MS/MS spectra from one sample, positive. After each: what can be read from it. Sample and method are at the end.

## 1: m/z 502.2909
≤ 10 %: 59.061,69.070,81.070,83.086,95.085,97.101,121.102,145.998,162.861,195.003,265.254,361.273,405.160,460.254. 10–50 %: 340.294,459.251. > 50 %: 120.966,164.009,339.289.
Likely formula C23H46NO7P ([M+Na]+, ion C23H46NNaO7P+). Likely class: Glycerophospholipids. tR 13.6 min.
Peak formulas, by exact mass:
- 69.070 C5H9+
- 95.085 C7H11+
- 97.101 C7H13+
- 145.998 C2H6NNaO3P+
- 164.009 C2H8NNaO4P+
- 195.003 C3H9NaO6P+
- 339.289 C21H39O3+
- 361.273 C21H38NaO3+

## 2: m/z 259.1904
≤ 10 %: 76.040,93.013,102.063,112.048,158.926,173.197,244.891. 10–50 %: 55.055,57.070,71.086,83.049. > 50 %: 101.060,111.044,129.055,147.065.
[M+H]+ of C14H26O4; probably Mono(2-ethylhexyl) adipate, CCCCC(CC)COC(=O)CCCCC(=O)O or a near isomer. Likely class: Fatty Acyls. tR 13.3 min.
Ranked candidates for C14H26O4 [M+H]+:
- 0.40 Mono(2-ethylhexyl) adipate, CCCCC(CC)COC(=O)CCCCC(=O)O
- 0.04 Diisobutyl adipate, CC(C)COC(=O)CCCCC(=O)OCC(C)C
- 0.56 something else
Peak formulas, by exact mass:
- 55.055 C4H7+
- 57.070 C4H9+
- 71.086 C5H11+
- 83.049 C5H7O+
- 101.060 C5H9O2+
- 111.044 C6H7O2+
- 129.055 C6H9O3+
- 147.065 C6H11O4+

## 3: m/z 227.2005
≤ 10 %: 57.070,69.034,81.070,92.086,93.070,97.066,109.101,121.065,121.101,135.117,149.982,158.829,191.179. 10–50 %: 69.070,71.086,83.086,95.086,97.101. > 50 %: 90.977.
Likely formula C14H26O2 ([M+H]+, ion C14H27O2+). Much of the strong signal is not assigned to this ion. tR 13.0 min.

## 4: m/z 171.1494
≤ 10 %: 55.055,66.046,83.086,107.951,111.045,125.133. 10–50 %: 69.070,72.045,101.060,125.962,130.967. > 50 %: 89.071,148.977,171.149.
[M+H]+ of C9H18N2O; a weak lead is 3-Cyclohexyl-1,1-dimethylurea, CN(C)C(=O)NC1CCCCC1 or something close to it. tR 12.9 min.

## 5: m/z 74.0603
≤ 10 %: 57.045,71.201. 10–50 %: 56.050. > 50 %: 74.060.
Likely formula C3H7NO ([M+H]+, ion C3H8NO+). tR 12.9 min.
Ranked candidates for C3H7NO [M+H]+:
- 0.24 Aminoacetone, CC(=O)CN
- 0.06 Acetone oxime, CC(C)=NO
- 0.03 N-Methylacetamide, CNC(C)=O
- 0.03 3-Aminopropanal, NCCC=O
- 0.64 something else
Peak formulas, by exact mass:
- 56.050 C3H6N+ loss of H2O
- 74.060 C3H8NO+ (precursor)

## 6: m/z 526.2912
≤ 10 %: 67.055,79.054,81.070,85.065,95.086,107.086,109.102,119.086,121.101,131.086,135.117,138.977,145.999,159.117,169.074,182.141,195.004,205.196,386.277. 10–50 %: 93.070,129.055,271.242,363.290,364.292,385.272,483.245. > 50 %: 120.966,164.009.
Composition C25H46NNaO7P+; not identified further. tR 13.5 min.
Peak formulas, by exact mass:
- 79.054 C6H7+
- 81.070 C6H9+
- 93.070 C7H9+
- 95.086 C7H11+
- 107.086 C8H11+
- 121.101 C9H13+
- 129.055 C6H9O3+
- 135.117 C10H15+
- 145.999 C2H6NNaO3P+
- 164.009 C2H8NNaO4P+
- 195.004 C3H9NaO6P+
- 271.242 C20H31+
- 363.290 C23H39O3+

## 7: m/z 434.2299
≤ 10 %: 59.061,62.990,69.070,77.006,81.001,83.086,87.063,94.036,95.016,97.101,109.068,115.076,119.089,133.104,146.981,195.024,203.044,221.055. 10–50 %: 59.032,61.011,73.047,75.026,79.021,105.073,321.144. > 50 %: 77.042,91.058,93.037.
No annotation. tR 13.2 min.

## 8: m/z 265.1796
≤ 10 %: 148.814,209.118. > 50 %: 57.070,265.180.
Likely formula C16H24O3 ([M+H]+, ion C16H25O3+). tR 12.9 min.
Ranked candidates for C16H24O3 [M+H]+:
- 0.50 Methyl 3,5-di-tert-butyl-4-hydroxybenzoate, COC(=O)c1cc(C(C)(C)C)c(O)c(C(C)(C)C)c1
- 0.50 something else
Peak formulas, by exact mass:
- 57.070 C4H9+
- 209.118 C12H17O3+ loss of C4H8
- 265.180 C16H25O3+ (precursor)

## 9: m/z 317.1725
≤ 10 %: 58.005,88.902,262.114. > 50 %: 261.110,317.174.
Ion formula probably C17H26NaO4+. tR 13.1 min.
Peak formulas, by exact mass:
- 261.110 C13H18NaO4+ loss of C4H8
- 317.174 C17H26NaO4+ (precursor)

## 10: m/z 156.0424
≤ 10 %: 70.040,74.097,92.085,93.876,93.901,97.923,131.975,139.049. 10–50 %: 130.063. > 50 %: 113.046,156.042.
Not annotated. tR 13.4 min.

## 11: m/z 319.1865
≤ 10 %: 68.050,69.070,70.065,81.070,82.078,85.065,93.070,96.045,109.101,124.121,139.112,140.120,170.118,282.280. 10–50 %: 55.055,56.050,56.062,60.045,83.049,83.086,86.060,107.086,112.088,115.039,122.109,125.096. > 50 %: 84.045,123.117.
Likely formula C14H23NO6 ([M+NH4]+, ion C14H27N2O6+). This ion alone may not settle the call. tR 13.1 min.
Peak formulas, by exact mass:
- 55.055 C4H7+
- 56.050 C3H6N+
- 60.045 C2H6NO+
- 81.070 C6H9+
- 83.049 C5H7O+
- 83.086 C6H11+
- 84.045 C4H6NO+
- 85.065 C5H9O+
- 86.060 C4H8NO+
- 107.086 C8H11+
- 115.039 C5H7O3+
- 123.117 C9H15+
- 125.096 C8H13O+
- 170.118 C9H16NO2+

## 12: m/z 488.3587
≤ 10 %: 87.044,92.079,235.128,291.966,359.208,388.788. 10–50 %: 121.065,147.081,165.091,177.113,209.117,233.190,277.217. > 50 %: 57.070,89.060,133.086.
[M+NH4]+ of C26H46O7, probably CC(C)(C)CC(C)(C)c1ccc(OCCOCCOCCOCCOCCOCCO)cc1. tR 13.3 min.
Ranked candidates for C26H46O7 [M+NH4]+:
- 0.77 CC(C)(C)CC(C)(C)c1ccc(OCCOCCOCCOCCOCCOCCO)cc1
- 0.23 something else
Peak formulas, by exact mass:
- 57.070 C4H9+
- 87.044 C4H7O2+
- 121.065 C8H9O+
- 147.081 C10H11O+
- 165.091 C10H13O2+
- 209.117 C12H17O3+
- 233.190 C16H25O+
- 359.208 C18H31O7+

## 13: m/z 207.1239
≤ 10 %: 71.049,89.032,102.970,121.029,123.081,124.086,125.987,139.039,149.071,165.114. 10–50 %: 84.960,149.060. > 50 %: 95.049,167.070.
Ion formula probably C10H15N4O+. This ion alone may not settle the call. Much of the strong signal is not assigned to this ion. tR 13.4 min.

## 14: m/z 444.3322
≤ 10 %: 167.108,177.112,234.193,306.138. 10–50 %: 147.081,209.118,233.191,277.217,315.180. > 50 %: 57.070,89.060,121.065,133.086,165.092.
[M+NH4]+ of C24H42O6, probably CC(C)(C)CC(C)(C)c1ccc(OCCOCCOCCOCCOCCO)cc1. tR 13.3 min.
Ranked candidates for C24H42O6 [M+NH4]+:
- 0.75 CC(C)(C)CC(C)(C)c1ccc(OCCOCCOCCOCCOCCO)cc1
- 0.25 something else
Peak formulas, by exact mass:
- 57.070 C4H9+
- 121.065 C8H9O+
- 147.081 C10H11O+
- 165.092 C10H13O2+
- 209.118 C12H17O3+
- 233.191 C16H25O+
- 315.180 C16H27O6+

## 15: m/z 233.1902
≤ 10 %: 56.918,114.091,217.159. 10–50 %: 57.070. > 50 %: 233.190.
Likely formula C16H24O ([M+H]+, ion C16H25O+). tR 13.0 min.
Peak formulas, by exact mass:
- 57.070 C4H9+
- 217.159 C15H21O+ loss of CH4
- 233.190 C16H25O+ (precursor)

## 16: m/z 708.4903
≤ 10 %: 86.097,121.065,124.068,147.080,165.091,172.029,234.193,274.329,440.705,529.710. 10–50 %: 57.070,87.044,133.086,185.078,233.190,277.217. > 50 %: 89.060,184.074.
Unassigned. tR 13.5 min.

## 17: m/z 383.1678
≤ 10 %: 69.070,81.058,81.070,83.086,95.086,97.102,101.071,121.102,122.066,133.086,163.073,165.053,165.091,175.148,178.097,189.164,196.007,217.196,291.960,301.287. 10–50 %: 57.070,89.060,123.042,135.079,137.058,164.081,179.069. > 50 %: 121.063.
Formula candidates: C17H28NaO8+ (91% of fragment height). tR 13.4 min.

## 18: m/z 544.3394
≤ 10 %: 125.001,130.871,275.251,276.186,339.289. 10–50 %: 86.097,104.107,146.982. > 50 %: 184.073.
Tentatively the lipid LPC 20:4 (C28H50NO7P, [M+H]+). tR 13.2 min.
Peak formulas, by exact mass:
- 86.097 C5H12N+
- 104.107 C5H14NO+
- 184.073 C5H15NO4P+

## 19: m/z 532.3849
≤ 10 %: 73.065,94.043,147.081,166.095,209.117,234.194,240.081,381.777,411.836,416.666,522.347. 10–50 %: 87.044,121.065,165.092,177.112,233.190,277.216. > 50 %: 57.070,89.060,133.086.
[M+NH4]+ of C28H50O8, probably CC(C)(C)CC(C)(C)c1ccc(OCCOCCOCCOCCOCCOCCOCCO)cc1. tR 13.1 min.
Ranked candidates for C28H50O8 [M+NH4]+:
- 0.78 CC(C)(C)CC(C)(C)c1ccc(OCCOCCOCCOCCOCCOCCOCCO)cc1
- 0.22 something else
Peak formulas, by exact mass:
- 57.070 C4H9+
- 87.044 C4H7O2+
- 121.065 C8H9O+
- 147.081 C10H11O+
- 165.092 C10H13O2+
- 209.117 C12H17O3+
- 233.190 C16H25O+
- 277.216 C18H29O2+

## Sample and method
Sample: method: positive mode, data-dependent MS2, Q Exactive; run type: pooled QC
Data set: Metabolomics Workbench ST000288 - GNPS - Metabolomic profiling of AML Cell Lines
Repository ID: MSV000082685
